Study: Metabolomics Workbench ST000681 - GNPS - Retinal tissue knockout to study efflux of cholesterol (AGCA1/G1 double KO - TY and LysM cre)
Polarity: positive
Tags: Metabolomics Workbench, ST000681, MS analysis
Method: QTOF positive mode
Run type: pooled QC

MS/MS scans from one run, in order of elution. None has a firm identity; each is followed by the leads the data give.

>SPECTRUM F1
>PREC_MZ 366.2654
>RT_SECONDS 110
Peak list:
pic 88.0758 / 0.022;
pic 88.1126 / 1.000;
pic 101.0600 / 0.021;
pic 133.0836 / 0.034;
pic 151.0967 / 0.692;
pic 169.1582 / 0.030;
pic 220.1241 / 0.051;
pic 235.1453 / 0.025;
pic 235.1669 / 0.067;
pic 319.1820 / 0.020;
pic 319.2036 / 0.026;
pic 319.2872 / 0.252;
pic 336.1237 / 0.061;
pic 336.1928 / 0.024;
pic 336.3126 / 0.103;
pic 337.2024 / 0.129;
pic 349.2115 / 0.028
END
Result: Tentative formulas, best first: C21H36NO4+, score 0.79. Assuming C21H36NO4+: peaks explained: 235.1669 C15H23O2+, 151.0967 C6H15O4+, 88.1126 C5H14N+. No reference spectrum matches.

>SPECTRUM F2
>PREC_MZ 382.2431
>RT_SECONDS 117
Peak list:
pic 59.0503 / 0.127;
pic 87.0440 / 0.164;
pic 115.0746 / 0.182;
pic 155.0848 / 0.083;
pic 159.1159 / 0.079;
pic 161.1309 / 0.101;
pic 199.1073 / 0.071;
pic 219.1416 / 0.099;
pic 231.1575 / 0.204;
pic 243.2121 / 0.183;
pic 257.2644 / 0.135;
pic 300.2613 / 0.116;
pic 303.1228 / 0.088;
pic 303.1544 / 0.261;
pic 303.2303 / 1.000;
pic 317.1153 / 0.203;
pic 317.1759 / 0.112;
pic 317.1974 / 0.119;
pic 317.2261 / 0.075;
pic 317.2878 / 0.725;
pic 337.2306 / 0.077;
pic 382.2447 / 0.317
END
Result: Low-mass fragments fit 87.0440 C4H7O2+, 59.0503 C3H7O+. No formula scored well. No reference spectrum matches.

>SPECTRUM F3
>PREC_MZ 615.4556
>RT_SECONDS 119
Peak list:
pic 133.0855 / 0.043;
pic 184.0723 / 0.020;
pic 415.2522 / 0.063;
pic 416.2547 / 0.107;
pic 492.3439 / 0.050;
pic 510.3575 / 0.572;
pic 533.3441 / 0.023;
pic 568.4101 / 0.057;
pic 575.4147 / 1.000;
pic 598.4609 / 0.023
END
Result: Tentative composition C36H64NaO6+. This ion alone may not settle the call. Some main peaks are unassigned, so the spectrum may be mixed.

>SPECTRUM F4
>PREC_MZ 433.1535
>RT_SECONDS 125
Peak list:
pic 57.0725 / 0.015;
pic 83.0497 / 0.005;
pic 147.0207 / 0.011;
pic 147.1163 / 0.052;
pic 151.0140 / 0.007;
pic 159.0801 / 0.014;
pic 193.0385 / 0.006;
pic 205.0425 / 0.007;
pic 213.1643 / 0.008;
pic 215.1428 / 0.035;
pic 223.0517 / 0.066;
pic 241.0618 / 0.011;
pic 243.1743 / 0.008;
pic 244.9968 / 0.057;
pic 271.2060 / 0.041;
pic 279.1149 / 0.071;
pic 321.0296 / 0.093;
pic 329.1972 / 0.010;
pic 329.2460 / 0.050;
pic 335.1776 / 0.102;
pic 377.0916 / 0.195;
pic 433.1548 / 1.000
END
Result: Neutral losses: C4H8 to 377.0916. Low-mass fragments fit 147.1163 C11H15+. No formula scored well. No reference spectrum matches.

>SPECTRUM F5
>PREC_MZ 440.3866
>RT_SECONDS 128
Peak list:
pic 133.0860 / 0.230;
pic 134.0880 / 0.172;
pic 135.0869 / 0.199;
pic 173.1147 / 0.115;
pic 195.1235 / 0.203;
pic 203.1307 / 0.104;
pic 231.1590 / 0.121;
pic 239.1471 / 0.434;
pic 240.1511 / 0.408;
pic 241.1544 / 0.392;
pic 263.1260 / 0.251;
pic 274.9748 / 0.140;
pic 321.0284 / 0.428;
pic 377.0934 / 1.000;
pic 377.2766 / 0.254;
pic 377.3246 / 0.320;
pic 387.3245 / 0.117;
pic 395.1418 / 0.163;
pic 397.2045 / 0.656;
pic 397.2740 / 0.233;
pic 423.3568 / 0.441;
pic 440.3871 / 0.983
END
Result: Tentative composition C23H52NO6+. What was isolated is the M+2 isotope of that ion.

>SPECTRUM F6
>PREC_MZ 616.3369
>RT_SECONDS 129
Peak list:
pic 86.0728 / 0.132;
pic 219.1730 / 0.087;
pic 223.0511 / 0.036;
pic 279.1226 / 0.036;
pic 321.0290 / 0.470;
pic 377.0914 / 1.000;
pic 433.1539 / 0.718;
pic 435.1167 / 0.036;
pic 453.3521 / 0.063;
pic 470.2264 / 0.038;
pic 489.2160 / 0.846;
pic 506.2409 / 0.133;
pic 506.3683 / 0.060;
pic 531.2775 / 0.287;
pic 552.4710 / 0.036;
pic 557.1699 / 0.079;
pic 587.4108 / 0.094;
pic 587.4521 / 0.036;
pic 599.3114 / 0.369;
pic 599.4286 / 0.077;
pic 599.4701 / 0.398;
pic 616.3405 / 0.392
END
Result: Tentative formulas, best first: C36H46N3O6+, score 0.10. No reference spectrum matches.

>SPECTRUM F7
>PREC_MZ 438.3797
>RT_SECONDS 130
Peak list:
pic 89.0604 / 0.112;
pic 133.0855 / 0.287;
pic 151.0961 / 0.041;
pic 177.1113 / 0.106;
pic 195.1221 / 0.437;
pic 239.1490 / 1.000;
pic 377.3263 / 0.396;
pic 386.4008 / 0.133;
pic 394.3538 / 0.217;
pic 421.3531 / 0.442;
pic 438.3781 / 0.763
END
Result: Likely formula C23H48O6 ([M+NH4]+, ion C23H52NO6+). Likely class: Organooxygen compounds.
Peak formulas, by exact mass: 438.3781 = precursor; 421.3531 = C23H49O6+; 377.3263 = C21H45O5+; 239.1490 = C10H23O6+; 195.1221 = C8H19O5+; 151.0961 = C6H15O4+
Possible structures for C23H48O6 [M+NH4]+ (probability): 2-[2-[2-[2-(2-tridecoxyethoxy)ethoxy]ethoxy]ethoxy]ethanol, CCCCCCCCCCCCCOCCOCCOCCOCCOCCO (0.16); CCCCCCCCCCCC(C)OCCOCCOCCOCCOCCO (in silico) (0.12); something else (0.72)

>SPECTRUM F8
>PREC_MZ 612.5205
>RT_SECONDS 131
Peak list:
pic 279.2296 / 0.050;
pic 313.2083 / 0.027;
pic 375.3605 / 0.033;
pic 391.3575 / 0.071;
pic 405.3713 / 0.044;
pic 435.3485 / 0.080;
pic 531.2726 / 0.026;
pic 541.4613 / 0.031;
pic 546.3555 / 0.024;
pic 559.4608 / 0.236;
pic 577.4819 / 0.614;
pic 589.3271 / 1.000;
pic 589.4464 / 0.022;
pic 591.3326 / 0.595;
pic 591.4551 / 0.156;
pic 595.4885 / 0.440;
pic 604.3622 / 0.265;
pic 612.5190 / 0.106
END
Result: Likely formula C36H66O6 ([M+NH4]+, ion C36H70NO6+). Some main peaks are unassigned, so the spectrum may be mixed.
